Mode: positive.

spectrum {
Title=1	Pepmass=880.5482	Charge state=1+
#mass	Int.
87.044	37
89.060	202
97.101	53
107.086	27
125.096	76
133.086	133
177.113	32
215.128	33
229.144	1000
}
C40H82NO19+; most likely C40H78O19 as [M+NH4]+. No structure assigned. Estimated probability 0.79. Retention time: 8.3 min.
Fragment ions: m/z 89.060 C4H9O2+; m/z 97.101 C7H13+; m/z 125.096 C8H13O+; m/z 133.086 C6H13O3+; m/z 229.144 C12H21O4+
Possible structures for C40H78O19 [M+NH4]+ (probability): COC(=O)CCCCCCCC(=O)OCCOCCOCCOCCOCCOCCOCCOCCOCCOCCOCCOCCOCCOCCOCCO (in silico) (0.12); O=C(O)CCCCCCCCC(=O)OCCOCCOCCOCCOCCOCCOCCOCCOCCOCCOCCOCCOCCOCCOCCO (in silico) (0.03); not listed (0.85)

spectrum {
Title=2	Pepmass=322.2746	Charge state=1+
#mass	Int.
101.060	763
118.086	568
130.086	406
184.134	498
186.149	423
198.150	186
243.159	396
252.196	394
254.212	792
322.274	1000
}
Best ion formula, uncertain: C20H36NO2+. Estimated probability 0.72. Retention time: 8.3 min.
Fragment ions: m/z 101.060 C5H9O2+; m/z 118.086 C5H12NO2+; m/z 130.086 C6H12NO2+; m/z 184.134 C10H18NO2+; m/z 186.149 C10H20NO2+; m/z 198.150 C11H20NO2+; m/z 252.196 C15H26NO2+ loss of C5H10; m/z 254.212 C15H28NO2+ loss of C5H8; m/z 322.274 C20H36NO2+ (precursor)

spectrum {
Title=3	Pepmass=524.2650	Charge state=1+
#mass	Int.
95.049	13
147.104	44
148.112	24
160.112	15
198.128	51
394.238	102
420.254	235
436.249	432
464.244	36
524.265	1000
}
Best ion formula, uncertain: C30H38NO7+. Estimated probability 0.69. Retention time: 8.3 min.
Fragment ions: m/z 147.104 C10H13N+•; m/z 148.112 C10H14N+; m/z 198.128 C14H16N+; m/z 394.238 C25H32NO3+; m/z 420.254 C27H34NO3+; m/z 436.249 C27H34NO4+ loss of C3H4O3; m/z 464.244 C28H34NO5+ loss of C2H4O2; m/z 524.265 C30H38NO7+ (precursor)

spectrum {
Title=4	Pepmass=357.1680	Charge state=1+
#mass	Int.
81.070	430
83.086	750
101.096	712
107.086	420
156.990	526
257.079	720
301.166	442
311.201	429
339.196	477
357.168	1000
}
Best ion formula, uncertain: C19H26NaO5+. Another ion of the same compound would help confirm this. Estimated probability 0.89. Retention time: 8.3 min.
Fragment ions: m/z 81.070 C6H9+; m/z 83.086 C6H11+; m/z 101.096 C6H13O+; m/z 107.086 C8H11+; m/z 257.079 C13H14NaO4+; m/z 357.168 C19H26NaO5+ (precursor)

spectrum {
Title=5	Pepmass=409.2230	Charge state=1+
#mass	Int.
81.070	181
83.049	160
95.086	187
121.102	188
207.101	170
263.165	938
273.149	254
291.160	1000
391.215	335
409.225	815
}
Neutral losses: C6H10O4 to 263.165. Fragments with one fitting formula: 121.102 C9H13+, 95.086 C7H11+, 83.049 C5H7O+, 81.070 C6H9+. No formula scored well. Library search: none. Retention time: 8.3 min.

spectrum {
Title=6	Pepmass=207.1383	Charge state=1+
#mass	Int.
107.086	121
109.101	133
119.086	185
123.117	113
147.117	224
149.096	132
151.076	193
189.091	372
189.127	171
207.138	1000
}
The ion is C13H19O2+. Estimated probability 1.00. Retention time: 8.4 min.
Fragment ions: m/z 107.086 C8H11+; m/z 109.101 C8H13+ loss of C5H6O2; m/z 119.086 C9H11+ loss of C4H8O2; m/z 123.117 C9H15+ loss of C4H4O2; m/z 147.117 C11H15+ loss of C2H4O2; m/z 149.096 C10H13O+ loss of C3H6O; m/z 151.076 C9H11O2+ loss of C4H8; m/z 189.127 C13H17O+ loss of H2O; m/z 207.138 C13H19O2+ (precursor)

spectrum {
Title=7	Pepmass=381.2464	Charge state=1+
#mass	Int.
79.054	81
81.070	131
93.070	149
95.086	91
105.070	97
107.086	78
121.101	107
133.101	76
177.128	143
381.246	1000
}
Candidate ion formulas, none certain: C22H37O3S+ (score 0.52, explains 100%). Assuming C22H37O3S+: fragments: 177.128 C12H17O+, 133.101 C10H13+, 121.101 C9H13+, 107.086 C8H11+, 105.070 C8H9+, 95.086 C7H11+, 93.070 C7H9+, 81.070 C6H9+, 79.054 C6H7+. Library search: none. Retention time: 8.4 min.

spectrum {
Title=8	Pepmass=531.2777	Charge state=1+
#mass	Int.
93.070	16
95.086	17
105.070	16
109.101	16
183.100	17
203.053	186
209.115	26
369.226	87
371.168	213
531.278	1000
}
Best ion formula, uncertain: C24H44NaO11+. Estimated probability 0.71. Retention time: 8.5 min.
Fragment ions: m/z 93.070 C7H9+; m/z 95.086 C7H11+; m/z 105.070 C8H9+; m/z 109.101 C8H13+; m/z 183.100 C8H16NaO3+; m/z 203.053 C6H12NaO6+; m/z 209.115 C10H18NaO3+; m/z 369.226 C18H34NaO6+; m/z 371.168 C16H28NaO8+; m/z 531.278 C24H44NaO11+ (precursor)

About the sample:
Source given for the study: environmental samples
Mass spectrometer: Q Exactive
Material: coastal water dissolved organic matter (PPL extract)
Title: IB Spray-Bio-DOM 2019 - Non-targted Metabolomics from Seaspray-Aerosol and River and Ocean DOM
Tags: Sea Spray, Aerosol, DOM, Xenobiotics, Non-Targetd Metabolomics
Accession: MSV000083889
